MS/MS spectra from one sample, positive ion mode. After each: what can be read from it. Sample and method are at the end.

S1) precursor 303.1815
203.1439 100 C14H19O+
115.0742 85 C6H11O2+
159.1180 54
119.0859 46 C9H11+
221.1541 42 C14H21O2+ (CH6O4 lost)
204.1486 18
163.1110 16 C11H15O+
160.1199 14
121.1007 13 C9H13+
121.0844 12
136.0732 12
231.1405 12
129.0712 10
161.1357 10
121.0610 9
181.0427 9
184.0767 9
203.1173 8
97.0647 8 C6H9O+
145.0969 8
177.1238 8
223.0762 8
249.1514 8
151.0744 7 C9H11O2+
164.1399 7
301.1729 7
267.1609 7
268.0915 7
169.0571 7
202.0865 7
185.1411 7
175.1463 7
109.0638 6 C7H9O+
151.1096 6
164.0538 6
243.1768 6
Interpretation: C15H27O6+; most likely C15H26O6 as [M+H]+. No structure assigned. Likely class: Prenol lipids. Retention 2.6 min.

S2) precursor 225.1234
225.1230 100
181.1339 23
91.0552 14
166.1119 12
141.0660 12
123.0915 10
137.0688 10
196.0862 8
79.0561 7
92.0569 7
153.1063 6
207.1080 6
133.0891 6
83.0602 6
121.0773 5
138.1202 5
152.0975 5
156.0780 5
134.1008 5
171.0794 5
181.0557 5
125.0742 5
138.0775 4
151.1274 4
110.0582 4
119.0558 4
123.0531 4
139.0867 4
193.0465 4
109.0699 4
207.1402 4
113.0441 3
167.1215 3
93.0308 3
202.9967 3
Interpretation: C11H17N2O3+; most likely C11H16N2O3 as [M+H]+. No structure assigned. Retention 2.6 min.

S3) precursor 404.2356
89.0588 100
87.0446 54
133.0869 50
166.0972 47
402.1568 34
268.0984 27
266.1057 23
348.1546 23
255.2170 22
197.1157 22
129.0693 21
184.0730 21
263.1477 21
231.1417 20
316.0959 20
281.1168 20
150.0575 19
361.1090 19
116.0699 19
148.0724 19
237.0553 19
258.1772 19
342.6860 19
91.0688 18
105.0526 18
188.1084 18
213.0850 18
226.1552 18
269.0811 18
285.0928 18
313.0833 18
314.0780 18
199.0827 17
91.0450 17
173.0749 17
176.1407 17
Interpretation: Losses from the precursor: C6H10O4 to 258.1772. Fragments with one fitting formula: 129.0693 C10H9+, 116.0699 C5H10NO2+, 89.0588 C4H9O2+, 87.0446 C4H7O2+. Retention 2.7 min.

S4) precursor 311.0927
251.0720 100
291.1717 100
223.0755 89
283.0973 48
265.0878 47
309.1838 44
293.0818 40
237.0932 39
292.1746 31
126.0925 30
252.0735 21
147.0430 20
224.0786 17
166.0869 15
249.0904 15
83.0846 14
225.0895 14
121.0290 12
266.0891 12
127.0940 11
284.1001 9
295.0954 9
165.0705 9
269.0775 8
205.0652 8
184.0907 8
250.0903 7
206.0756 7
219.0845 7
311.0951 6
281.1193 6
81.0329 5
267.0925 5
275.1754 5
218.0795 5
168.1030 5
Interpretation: Best ion formula, uncertain: C18H15O5+. This scan alone may not settle the call. Retention 2.7 min.

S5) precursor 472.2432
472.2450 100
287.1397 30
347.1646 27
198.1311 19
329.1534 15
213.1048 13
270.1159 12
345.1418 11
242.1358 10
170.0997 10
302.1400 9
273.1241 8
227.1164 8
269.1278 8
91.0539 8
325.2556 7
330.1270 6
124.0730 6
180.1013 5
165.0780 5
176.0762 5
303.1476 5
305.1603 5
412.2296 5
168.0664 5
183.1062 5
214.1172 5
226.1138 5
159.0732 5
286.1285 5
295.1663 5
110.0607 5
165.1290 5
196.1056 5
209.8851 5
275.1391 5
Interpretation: Fragments with one fitting formula: 110.0607 C6H8NO+, 91.0539 C7H7+. Retention 2.9 min.

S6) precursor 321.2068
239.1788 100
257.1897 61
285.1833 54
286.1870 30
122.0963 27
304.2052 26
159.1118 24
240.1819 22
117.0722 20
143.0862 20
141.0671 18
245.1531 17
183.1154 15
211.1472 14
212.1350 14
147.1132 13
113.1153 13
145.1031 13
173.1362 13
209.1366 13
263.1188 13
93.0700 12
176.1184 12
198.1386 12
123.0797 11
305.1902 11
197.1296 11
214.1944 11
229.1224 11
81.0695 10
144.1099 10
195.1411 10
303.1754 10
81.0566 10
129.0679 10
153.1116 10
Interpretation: The ion is C19H29O4+. Retention 3.0 min.

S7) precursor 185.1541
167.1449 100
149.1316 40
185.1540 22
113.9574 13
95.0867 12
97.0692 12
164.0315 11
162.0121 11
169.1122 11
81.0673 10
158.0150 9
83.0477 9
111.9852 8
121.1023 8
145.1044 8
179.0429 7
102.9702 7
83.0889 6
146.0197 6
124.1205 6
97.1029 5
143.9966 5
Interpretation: C11H21O2+; most likely C11H20O2 as [M+H]+. No structure assigned. Retention 3.1 min.

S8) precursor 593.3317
593.3344 100 precursor
301.1574 22 C22H21O+
468.2416 7 C30H32N2O3+•
241.1280 6 C10H17N4O3+
533.3085 5 C31H41N4O4+ (C2H4O2 lost)
189.0979 5 C6H13N4O3+
213.1127 4
305.0993 4 C14H15N3O5+•
242.1310 4 C16H18O2+•
269.1294 4 C16H17N2O2+
213.1485 4 C12H21O3+
301.1943 4 C23H25+
224.1435 3 C16H18N+
302.1575 3
283.1360 3 C21H17N+•
240.1322 3
198.0828 3
271.1509 3 C12H21N3O4+•
591.3232 3
255.1516 3
199.0886 3
286.1267 3
183.0840 3
346.1768 3 C18H24N3O4+
194.1003 3
271.1113 3 C20H15O+
180.0968 3 C5H14N3O4+
303.1743 3 C22H23O+
306.0495 3
366.2062 3 C23H28NO3+
393.1982 3
443.8088 3
467.2299 3
392.2003 3 C25H28O4+•
459.2720 3
169.0788 3
Interpretation: Best ion formula, uncertain: C33H45N4O6+. This scan alone may not settle the call. Retention 3.3 min.
Candidates for C33H44N4O6 [M+H]+, with the chance of each: Urobilinogen, CCC1=C(C)C(Cc2[nH]c(Cc3[nH]c(CC4NC(=O)C(C)=C4CC)c(C)c3CCC(=O)O)c(CCC(=O)O)c2C)NC1=O (0.12); other (0.88)

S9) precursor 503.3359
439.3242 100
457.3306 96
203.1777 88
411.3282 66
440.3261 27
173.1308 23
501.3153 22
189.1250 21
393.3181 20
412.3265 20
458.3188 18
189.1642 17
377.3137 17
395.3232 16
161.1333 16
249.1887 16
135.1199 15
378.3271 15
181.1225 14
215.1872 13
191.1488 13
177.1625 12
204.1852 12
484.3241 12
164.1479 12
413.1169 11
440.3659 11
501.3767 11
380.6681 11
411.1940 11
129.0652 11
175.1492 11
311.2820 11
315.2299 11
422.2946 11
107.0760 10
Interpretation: The ion is C30H47O6+. This scan alone may not settle the call. Retention 4.0 min.

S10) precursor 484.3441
448.3210 100 C30H42NO2+ (2 H2O lost)
449.3253 28
339.2683 24 C24H35O+
340.2722 15
110.0587 15
466.3291 14 C30H44NO3+ (H2O lost)
129.0702 7 C10H9+
159.1103 7
175.1503 6
229.1576 6 C16H21O+
229.1895 6
95.0868 6
192.1024 6 C11H14NO2+
484.3391 5 precursor
481.2180 5
297.2162 5
467.3422 5
121.0968 4
133.0977 4
145.0986 4
165.0758 4
211.0883 4
201.1713 4
321.2600 4
226.1667 4
115.0509 4
245.1983 4
296.2292 4
156.0956 3
287.2657 3
335.2961 3
470.5086 3
81.0695 3
123.1220 3
431.3484 3
125.0617 3
Interpretation: The ion is C30H46NO4+. This scan alone may not settle the call. Retention 4.9 min.
Candidates for C30H45NO4 [M+H]+, with the chance of each: CC(CCC(=O)Nc1ccccc1)C1CCC2C3C(O)CC4CC(O)CCC4(C)C3CC(O)C12C (0.19); other (0.81)
